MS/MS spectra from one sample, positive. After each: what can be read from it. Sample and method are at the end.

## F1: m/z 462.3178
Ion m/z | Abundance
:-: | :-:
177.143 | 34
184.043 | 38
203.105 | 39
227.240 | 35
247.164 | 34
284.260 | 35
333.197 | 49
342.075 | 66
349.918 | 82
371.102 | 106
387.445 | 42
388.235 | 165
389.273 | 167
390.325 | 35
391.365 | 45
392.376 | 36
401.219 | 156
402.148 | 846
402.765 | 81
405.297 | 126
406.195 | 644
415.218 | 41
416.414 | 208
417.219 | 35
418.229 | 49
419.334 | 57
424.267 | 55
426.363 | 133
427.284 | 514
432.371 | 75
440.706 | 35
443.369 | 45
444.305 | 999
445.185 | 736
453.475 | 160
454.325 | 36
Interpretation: Best ion formula, uncertain: C27H44NO5+. Much of the strong signal is not assigned to this ion. Retention 1292 s.

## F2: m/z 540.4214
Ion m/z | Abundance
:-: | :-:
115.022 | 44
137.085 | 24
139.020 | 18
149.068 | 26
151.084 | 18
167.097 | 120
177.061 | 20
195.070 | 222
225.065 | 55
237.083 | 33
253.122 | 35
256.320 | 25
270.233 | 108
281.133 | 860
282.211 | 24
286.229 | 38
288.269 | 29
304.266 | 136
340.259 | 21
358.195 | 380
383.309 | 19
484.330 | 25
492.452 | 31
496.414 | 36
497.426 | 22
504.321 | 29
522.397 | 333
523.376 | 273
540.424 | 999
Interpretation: Best ion formula, uncertain: C31H58NO6+. Retention 1297 s.

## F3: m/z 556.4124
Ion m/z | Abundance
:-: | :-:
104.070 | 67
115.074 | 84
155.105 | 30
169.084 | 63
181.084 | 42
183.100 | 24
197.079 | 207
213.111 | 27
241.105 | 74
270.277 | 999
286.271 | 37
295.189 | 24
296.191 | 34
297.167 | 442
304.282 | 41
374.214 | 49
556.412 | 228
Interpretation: By mass alone: 115.074 C6H11O2+, 104.070 C4H10NO2+. Retention 1299 s.

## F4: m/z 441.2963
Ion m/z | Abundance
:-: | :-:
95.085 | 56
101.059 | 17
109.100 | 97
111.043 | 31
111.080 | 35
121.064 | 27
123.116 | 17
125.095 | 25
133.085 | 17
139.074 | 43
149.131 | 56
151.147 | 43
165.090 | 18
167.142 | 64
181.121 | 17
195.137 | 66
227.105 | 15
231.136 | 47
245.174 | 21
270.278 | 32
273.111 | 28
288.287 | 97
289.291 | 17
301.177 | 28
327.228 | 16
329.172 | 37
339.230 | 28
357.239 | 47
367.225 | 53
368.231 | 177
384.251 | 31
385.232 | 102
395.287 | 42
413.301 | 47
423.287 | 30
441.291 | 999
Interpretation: Losses from the precursor: H2O to 423.287, CO to 413.301. By mass alone: 167.142 C11H19O+, 165.090 C10H13O2+, 151.147 C11H19+, 149.131 C11H17+, 133.085 C6H13O3+, 125.095 C8H13O+, 123.116 C9H15+, 121.064 C8H9O+, 111.080 C7H11O+, 111.043 C6H7O2+, 109.100 C8H13+, 101.059 C5H9O2+, 95.085 C7H11+. Retention 1301 s.

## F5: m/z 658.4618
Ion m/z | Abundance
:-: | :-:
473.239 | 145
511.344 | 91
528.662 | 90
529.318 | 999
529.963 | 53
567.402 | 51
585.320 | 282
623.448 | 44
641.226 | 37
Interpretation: The ion is C39H64NO7+. A better scan would help confirm this. Retention 1304 s.

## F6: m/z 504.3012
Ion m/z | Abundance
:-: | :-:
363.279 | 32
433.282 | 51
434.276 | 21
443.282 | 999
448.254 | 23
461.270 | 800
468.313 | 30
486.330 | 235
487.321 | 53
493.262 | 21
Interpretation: The ion is C23H48NNaO7P+. A better scan would help confirm this. Retention 1330 s.

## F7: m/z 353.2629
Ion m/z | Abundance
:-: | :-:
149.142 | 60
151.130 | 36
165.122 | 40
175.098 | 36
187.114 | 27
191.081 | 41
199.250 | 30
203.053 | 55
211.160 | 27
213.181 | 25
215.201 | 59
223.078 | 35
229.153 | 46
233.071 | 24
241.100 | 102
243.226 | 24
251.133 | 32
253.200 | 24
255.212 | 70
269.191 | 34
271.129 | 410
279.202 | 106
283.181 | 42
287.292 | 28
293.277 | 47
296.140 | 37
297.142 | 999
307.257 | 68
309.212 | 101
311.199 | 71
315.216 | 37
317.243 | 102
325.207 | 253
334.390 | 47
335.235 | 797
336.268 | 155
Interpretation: Best ion formula, uncertain: C19H38NaO4+. Another ion of the same compound would help confirm this. Much of the strong signal is not assigned to this ion. Retention 1337 s.

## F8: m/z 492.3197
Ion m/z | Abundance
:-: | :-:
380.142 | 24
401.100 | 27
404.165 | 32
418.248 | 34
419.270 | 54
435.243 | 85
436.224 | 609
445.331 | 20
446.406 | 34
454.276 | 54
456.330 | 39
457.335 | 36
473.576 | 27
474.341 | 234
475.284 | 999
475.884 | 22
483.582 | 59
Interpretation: Best ion formula, uncertain: C28H47NO4P+. Another ion of the same compound would help confirm this. Retention 1353 s.

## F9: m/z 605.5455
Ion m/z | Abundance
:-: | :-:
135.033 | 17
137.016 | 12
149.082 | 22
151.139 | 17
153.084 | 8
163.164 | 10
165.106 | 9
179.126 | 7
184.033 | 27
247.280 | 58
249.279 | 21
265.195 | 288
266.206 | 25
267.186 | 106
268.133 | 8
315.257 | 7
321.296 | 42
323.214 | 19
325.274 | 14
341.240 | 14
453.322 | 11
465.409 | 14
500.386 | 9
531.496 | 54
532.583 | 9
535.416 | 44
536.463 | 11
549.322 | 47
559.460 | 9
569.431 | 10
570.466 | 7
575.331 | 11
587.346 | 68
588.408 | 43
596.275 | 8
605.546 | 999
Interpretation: The ion is C39H73O4+. A better scan would help confirm this. Retention 1356 s.

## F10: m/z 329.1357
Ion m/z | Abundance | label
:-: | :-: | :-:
129.043 | 128 | 
226.240 | 275 | 
227.202 | 77 | 
251.008 | 40 | 
253.020 | 77 | 
255.195 | 24 | 
269.146 | 41 | 
273.105 | 255 | 
283.255 | 25 | 
287.242 | 24 | 
293.194 | 25 | 
301.211 | 35 | 
310.278 | 22 | 
311.126 | 999 | C19H19O4+ loss of H2O
Interpretation: Best ion formula, uncertain: C19H21O5+. Confidence 0.55. Retention 1362 s.

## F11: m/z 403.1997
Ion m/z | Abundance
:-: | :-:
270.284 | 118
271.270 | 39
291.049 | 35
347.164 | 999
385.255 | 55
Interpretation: Best ion formula, uncertain: C23H32O4P+. A better scan would help confirm this. Much of the strong signal is not assigned to this ion. Retention 1365 s.

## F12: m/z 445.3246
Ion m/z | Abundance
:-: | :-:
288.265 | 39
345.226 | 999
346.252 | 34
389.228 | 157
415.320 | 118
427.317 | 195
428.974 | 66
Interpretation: Tentative formulas, best first: C23H45N2O6+ (score 0.12, explains 37%). Retention 1374 s.

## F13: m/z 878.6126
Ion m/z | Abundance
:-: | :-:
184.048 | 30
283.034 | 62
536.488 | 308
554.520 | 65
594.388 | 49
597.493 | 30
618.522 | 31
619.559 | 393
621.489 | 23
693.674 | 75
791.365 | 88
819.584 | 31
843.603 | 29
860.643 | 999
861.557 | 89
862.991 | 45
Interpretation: Best ion formula, uncertain: C46H88NO14+. Another ion of the same compound would help confirm this. Much of the strong signal is not assigned to this ion. Retention 1379 s.

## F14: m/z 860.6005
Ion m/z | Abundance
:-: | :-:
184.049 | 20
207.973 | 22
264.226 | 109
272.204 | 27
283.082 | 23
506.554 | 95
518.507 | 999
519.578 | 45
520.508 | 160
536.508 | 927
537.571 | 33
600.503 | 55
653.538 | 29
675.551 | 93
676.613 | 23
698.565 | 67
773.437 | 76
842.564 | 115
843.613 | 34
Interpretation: The ion is C46H86NO13+. A better scan would help confirm this. Retention 1382 s.

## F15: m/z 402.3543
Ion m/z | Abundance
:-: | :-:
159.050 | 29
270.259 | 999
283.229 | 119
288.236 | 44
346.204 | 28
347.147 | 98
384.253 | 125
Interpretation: Best ion formula, uncertain: C23H48NO4+. A better scan would help confirm this. Much of the strong signal is not assigned to this ion. Retention 1385 s.

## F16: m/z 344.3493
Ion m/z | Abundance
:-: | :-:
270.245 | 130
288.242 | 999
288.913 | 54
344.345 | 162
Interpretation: Best ion formula, uncertain: C21H46NO2+. Much of the strong signal is not assigned to this ion. Retention 1388 s.

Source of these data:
Organism or sample type: Homo sapiens
Acquired on: LTQ Orbitrap Velos
Preparation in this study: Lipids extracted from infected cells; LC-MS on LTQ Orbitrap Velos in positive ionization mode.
Run details: time: 72 h post-infection; treatment: icSARS-CoV delta ORF6 mutant infection; strain: 2B4; material: cells; dose: MOI 5; method: lipidomics, positive ionization, LTQ Orbitrap Velos
Dataset: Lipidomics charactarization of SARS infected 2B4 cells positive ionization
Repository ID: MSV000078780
